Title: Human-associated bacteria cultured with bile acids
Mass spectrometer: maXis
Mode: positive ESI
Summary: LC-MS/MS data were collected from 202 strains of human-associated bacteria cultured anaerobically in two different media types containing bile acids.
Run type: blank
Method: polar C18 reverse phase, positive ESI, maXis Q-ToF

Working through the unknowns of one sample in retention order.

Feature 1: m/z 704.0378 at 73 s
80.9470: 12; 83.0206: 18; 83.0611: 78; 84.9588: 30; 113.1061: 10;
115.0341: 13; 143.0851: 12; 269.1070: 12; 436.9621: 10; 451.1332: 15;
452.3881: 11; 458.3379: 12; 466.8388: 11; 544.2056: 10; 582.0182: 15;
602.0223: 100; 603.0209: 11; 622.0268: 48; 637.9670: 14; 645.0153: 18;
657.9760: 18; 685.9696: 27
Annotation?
Small ions: 143.0851 C11H11+, 83.0611 C4H7N2+. No formula scored well. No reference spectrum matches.

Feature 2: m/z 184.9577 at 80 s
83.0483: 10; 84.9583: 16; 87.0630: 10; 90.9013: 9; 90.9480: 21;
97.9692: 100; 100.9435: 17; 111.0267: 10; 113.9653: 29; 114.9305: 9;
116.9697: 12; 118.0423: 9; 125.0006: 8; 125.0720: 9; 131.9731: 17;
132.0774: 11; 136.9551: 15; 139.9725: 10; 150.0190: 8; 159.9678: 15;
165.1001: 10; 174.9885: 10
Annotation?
Likely inorganic or metal-containing ion.

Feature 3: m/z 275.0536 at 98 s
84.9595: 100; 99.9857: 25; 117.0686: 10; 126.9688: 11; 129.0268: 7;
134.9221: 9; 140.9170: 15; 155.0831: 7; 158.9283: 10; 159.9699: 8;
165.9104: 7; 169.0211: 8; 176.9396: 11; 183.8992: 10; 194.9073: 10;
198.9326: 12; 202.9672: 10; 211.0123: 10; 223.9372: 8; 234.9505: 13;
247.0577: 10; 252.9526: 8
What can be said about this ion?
Likely inorganic or metal-containing ion.

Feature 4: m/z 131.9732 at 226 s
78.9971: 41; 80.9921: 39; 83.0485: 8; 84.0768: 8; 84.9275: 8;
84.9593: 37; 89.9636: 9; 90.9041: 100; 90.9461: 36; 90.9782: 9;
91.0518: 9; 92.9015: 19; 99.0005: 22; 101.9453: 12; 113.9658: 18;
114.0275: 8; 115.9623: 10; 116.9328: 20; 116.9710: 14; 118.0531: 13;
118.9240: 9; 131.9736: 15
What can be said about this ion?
No formula scored well. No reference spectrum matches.
